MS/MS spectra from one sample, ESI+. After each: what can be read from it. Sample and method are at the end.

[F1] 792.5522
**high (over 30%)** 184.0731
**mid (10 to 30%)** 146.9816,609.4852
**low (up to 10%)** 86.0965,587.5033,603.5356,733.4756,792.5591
Best ion formula, uncertain: C43H80NNaO8P+. The spectrum may be mixed. Retention time: 10.8 min. Energy setting: 30.
Annotated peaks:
- m/z 792.5591 C43H80NNaO8P+ (precursor)
- m/z 733.4756 C40H71NaO8P+ (C3H9N lost)
- m/z 587.5033 C38H67O4+
- m/z 146.9816 C2H5NaO4P+
- m/z 86.0965 C5H12N+

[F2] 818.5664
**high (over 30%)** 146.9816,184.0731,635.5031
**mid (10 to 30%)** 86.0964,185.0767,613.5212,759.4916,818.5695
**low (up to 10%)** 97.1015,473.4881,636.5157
Best ion formula, uncertain: C45H82NNaO8P+. Likely class: Glycerophospholipids. Retention time: 10.8 min. Energy setting: 30.
Annotated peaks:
- m/z 818.5695 C45H82NNaO8P+ (precursor)
- m/z 759.4916 C42H73NaO8P+ (C3H9N lost)
- m/z 635.5031 C42H67O4+
- m/z 613.5212 C43H67NO+•
- m/z 146.9816 C2H5NaO4P+
- m/z 97.1015 C7H13+
- m/z 86.0964 C5H12N+

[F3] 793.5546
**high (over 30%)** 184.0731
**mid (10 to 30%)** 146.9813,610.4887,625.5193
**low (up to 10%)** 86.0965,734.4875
Best ion formula, uncertain: C45H79NO8P+. Retention time: 10.8 min. Energy setting: 30.

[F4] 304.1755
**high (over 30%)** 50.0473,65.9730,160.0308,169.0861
Best ion formula, uncertain: C14H26NO6+. Another ion of the same compound would help confirm this. Retention time: 10.8 min. Energy setting: 30.

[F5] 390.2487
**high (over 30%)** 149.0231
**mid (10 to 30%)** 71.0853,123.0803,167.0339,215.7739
Fragments with one fitting formula: 123.0803 C8H11O+, 71.0853 C5H11+. Retention time: 10.8 min. Energy setting: 30.

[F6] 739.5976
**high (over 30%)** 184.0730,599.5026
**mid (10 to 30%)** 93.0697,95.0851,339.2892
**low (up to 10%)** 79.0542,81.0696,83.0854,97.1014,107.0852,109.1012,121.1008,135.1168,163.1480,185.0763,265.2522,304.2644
Fragments with one fitting formula: 163.1480 C12H19+, 121.1008 C9H13+, 109.1012 C8H13+, 107.0852 C8H11+, 95.0851 C7H11+, 93.0697 C7H9+, 81.0696 C6H9+. The spectrum may be mixed. Retention time: 10.8 min. Energy setting: 30.

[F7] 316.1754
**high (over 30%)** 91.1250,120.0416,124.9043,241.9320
Best ion formula, uncertain: C15H26NO6+. This scan alone may not settle the call. Some main peaks are unassigned, so the spectrum may be mixed. The spectrum may be mixed. Retention time: 10.8 min. Energy setting: 30.

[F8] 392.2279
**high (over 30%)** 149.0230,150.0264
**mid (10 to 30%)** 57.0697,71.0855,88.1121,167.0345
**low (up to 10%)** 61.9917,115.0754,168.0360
Best ion formula, uncertain: C18H34NO8+. This spectrum alone may not be enough to confirm it. The spectrum may be mixed. Retention time: 10.8 min. Energy setting: 30.
Annotated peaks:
- m/z 167.0345 C8H7O4+
- m/z 149.0230 C8H5O3+
- m/z 115.0754 C6H11O2+
- m/z 71.0855 C5H11+
- m/z 57.0697 C4H9+

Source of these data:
Instrument: Thermo Orbitrap ID-X Tribrid
Method: positive mode lipidomics, C18
Run type: pooled QC
Run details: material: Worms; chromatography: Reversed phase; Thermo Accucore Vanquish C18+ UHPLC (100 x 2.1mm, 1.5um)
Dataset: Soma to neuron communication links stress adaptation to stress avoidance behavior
